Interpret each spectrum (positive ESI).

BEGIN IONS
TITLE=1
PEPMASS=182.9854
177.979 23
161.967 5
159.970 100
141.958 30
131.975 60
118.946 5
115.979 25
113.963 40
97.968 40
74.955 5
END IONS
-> Likely inorganic or metal-containing ion. Confidence 0.80. It comes off at 1.5 min.

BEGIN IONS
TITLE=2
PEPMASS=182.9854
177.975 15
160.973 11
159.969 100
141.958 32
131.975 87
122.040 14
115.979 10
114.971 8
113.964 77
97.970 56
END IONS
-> Likely inorganic or metal-containing ion. Confidence 0.80. It comes off at 1.7 min.

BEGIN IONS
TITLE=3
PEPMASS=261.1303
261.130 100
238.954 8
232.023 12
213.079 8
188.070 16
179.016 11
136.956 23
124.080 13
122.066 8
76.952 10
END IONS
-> Best ion formula, uncertain: C10H22NaO6+. Another ion of the same compound would help confirm this. It comes off at 1.8 min.

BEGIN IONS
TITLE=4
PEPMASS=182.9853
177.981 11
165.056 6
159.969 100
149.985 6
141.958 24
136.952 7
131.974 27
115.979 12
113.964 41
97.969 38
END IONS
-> Likely inorganic or metal-containing ion. Confidence 0.80. It comes off at 1.5 min.

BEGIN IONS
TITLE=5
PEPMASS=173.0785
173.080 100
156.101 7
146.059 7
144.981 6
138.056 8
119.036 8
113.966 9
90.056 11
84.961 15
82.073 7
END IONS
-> Best ion formula, uncertain: C6H14NaO4+. Another ion of the same compound would help confirm this. It comes off at 1.2 min.

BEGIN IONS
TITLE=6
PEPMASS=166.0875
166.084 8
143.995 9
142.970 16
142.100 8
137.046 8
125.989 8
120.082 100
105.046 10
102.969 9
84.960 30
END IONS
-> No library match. Formula: undetermined. Mass differences fit CH2O2 to 120.082. It comes off at 1.1 min.

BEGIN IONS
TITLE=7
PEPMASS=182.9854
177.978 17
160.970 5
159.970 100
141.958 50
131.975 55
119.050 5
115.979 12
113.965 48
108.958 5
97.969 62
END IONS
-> Likely inorganic or metal-containing ion. Confidence 0.80. It comes off at 1.5 min.

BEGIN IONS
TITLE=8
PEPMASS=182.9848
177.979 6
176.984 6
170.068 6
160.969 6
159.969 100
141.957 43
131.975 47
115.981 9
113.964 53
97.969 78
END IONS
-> Likely inorganic or metal-containing ion. Confidence 0.80. It comes off at 1.6 min.

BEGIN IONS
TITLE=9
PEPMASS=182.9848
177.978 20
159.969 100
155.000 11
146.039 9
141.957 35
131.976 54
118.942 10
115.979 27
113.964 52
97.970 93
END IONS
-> Likely inorganic or metal-containing ion. Confidence 0.80. It comes off at 1.7 min.

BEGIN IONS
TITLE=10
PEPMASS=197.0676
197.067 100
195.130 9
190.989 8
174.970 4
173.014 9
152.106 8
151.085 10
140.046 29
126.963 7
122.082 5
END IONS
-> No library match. Formula: undetermined. Small ions: 140.046 C5H6N3O2+, 122.082 C4H12NO3+. It comes off at 1.1 min.

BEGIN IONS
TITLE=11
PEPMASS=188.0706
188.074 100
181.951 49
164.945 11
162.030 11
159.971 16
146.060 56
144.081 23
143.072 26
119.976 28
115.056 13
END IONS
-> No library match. Formula: undetermined. Mass differences fit C2H2O to 146.060, CO2 to 144.081. Small ions: 144.081 C10H10N+. It comes off at 1.4 min.

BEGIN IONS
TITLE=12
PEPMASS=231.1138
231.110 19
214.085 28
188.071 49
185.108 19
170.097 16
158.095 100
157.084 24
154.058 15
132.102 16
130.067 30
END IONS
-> Ion formula C13H15N2O2+; adduct and structure open. This scan alone may not settle the call. It comes off at 1.8 min.

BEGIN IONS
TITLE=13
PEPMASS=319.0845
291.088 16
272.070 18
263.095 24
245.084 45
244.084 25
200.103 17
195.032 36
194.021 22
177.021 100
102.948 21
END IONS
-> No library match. Tentative formulas, best first: C15H16N2O4P+ 0.30. Mass differences fit C2H2O3 to 245.084. It comes off at 1.6 min.

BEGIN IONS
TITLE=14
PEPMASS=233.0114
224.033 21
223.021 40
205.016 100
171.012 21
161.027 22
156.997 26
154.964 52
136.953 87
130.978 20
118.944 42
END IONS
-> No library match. Formula: undetermined. Mass differences fit CO to 205.016, C6H6 to 154.964. It comes off at 1.7 min.

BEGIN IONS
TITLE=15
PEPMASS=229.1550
229.154 51 precursor
204.967 16
181.953 14
178.044 12
174.987 12
163.940 34
136.081 12
128.075 14
116.071 100 C5H10NO2+
86.097 82 C5H12N+
END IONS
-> Ion C11H21N2O3+, likely [M+H]+ of C11H20N2O3; structure open. Likely class: Carboxylic acids and derivatives. Confidence 0.78. It comes off at 1.3 min.
Ranked candidates for C11H20N2O3 [M+H]+: H-Ile-Pro-OH, CCC(C)C(N)C(=O)N1CCCC1C(=O)O, p=14%; Leucylproline, CC(C)CC(N)C(=O)N1CCCC1C(=O)O, p=12%; something else, p=74%

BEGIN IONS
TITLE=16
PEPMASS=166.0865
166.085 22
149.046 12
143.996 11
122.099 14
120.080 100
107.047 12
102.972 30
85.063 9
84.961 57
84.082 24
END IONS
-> Ion formula C9H12NO2+; adduct and structure open. This scan alone may not settle the call. It comes off at 1.1 min.

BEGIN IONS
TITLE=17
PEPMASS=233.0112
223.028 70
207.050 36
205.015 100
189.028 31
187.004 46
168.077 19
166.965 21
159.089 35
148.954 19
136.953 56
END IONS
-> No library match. Formula: undetermined. It comes off at 1.7 min.

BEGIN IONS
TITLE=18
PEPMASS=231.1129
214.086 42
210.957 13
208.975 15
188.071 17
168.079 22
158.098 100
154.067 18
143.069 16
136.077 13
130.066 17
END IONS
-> Ion formula C13H15N2O2+; adduct and structure open. It comes off at 1.8 min.

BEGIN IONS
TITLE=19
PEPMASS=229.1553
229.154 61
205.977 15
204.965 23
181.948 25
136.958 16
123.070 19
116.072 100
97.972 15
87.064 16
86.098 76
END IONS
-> Ion formula C11H21N2O3+; adduct and structure open. This scan alone may not settle the call. Much of the strong signal is not assigned to this ion. It comes off at 1.3 min.

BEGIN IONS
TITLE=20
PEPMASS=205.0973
205.094 3
189.073 5
188.070 100 C11H10NO2+ (NH3 lost)
170.061 5 C11H8NO+ (H2O + NH3 lost)
159.094 5
146.061 23 C9H8NO+ (C2H5NO lost)
144.080 12 C10H10N+ (CH3NO2 lost)
143.074 6
132.082 5 C9H10N+ (*Cc1c[nH]c2ccccc12)
118.066 20 C8H8N+ (*c1c[nH]c2ccccc12)
END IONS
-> [M+H]+ of C11H12N2O2, probably Tryptophan, NC(Cc1c[nH]c2ccccc12)C(=O)O. Likely class: Indoles and derivatives. Confidence 0.84. It comes off at 1.1 min.
Ranked candidates for C11H12N2O2 [M+H]+: Tryptophan, NC(Cc1c[nH]c2ccccc12)C(=O)O, p=84%; something else, p=16%

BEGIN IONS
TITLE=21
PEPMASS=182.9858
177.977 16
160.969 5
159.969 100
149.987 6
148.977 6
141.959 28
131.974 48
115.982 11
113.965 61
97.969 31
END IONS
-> Likely inorganic or metal-containing ion. Confidence 0.80. It comes off at 1.5 min.

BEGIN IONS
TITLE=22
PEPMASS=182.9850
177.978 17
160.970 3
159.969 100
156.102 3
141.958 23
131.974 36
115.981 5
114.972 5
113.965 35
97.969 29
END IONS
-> Likely inorganic or metal-containing ion. Confidence 0.80. It comes off at 1.4 min.

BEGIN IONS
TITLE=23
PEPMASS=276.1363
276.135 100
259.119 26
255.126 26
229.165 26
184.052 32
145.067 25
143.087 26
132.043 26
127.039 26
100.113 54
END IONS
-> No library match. Formula: undetermined. Small ions: 100.113 C6H14N+. It comes off at 1.1 min.

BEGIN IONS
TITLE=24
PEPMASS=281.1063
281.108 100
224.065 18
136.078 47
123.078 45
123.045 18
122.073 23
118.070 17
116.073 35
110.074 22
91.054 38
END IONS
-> Best ion formula, uncertain: C12H17N4O2S+. This scan alone may not settle the call. It comes off at 1.1 min.

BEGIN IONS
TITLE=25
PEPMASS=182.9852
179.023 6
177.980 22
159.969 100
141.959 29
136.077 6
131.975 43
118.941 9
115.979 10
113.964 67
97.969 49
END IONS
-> Likely inorganic or metal-containing ion. Confidence 0.80. It comes off at 1.5 min.

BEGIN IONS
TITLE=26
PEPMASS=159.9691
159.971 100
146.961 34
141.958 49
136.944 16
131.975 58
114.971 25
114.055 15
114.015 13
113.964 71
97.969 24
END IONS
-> Likely inorganic or metal-containing ion. Confidence 0.80. It comes off at 1.4 min.

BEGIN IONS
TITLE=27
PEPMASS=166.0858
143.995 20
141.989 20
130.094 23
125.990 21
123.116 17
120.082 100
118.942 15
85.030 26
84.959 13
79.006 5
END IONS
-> Best ion formula, uncertain: C9H12NO2+. This scan alone may not settle the call. Much of the strong signal is not assigned to this ion. It comes off at 1.1 min.

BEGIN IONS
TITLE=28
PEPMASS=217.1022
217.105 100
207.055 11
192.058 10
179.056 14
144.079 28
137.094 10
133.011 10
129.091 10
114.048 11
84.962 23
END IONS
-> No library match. Formula: undetermined. Small ions: 129.091 C7H13O2+. It comes off at 1.8 min.

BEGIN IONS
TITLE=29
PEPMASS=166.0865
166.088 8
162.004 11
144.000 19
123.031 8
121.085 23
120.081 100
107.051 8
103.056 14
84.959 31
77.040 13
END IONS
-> Ion formula C9H12NO2+; adduct and structure open. This scan alone may not settle the call. It comes off at 1.4 min.

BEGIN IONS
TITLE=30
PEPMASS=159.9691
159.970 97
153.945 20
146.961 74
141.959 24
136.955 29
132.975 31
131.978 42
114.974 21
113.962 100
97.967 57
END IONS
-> Likely inorganic or metal-containing ion. Confidence 0.65. It comes off at 1.4 min.

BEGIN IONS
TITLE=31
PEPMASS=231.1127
231.115 36 precursor
214.092 34
188.082 15
167.074 21 C12H9N+•
158.097 100 C11H12N+ (C2H3NO2 lost)
144.093 12
143.073 49 C10H9N+•
130.068 22
116.072 14
102.056 10 C4H8NO2+
END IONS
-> Ion C13H15N2O2+, likely [M+H]+ of C13H14N2O2; structure open. Confidence 0.75. It comes off at 1.8 min.
Ranked candidates for C13H14N2O2 [M+H]+: N-[2-(2-methyl-1H-indol-3-yl)ethyl]-2-oxoacetamide, Cc1[nH]c2ccccc2c1CCNC(=O)C=O, p=13%; Tetrahydroharman-3-carboxylic acid, CC1NC(C(=O)O)Cc2c1[nH]c1ccccc21, p=11%; something else, p=76%

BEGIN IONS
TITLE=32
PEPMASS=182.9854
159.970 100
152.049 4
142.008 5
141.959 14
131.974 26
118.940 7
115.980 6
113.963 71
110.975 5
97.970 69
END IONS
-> Likely inorganic or metal-containing ion. Confidence 0.80. It comes off at 1.7 min.

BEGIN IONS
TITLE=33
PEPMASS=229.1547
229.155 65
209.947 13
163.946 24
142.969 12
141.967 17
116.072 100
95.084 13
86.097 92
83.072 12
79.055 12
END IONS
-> Best ion formula, uncertain: C11H21N2O3+. This scan alone may not settle the call. It comes off at 1.3 min.

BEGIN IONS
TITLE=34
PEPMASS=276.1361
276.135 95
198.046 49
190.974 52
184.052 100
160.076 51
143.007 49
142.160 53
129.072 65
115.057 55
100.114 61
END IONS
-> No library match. Formula: undetermined. Small ions: 160.076 C10H10NO+. It comes off at 1.1 min.

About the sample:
Sample origin: Homo sapiens
MS platform: maXis
Sample: method: RP C18 LC-MS/MS positive, maXis qTOF; material: feces (swab extract); extract: 90% ethanol
Dataset: AMG 500 antibiotics 09222016
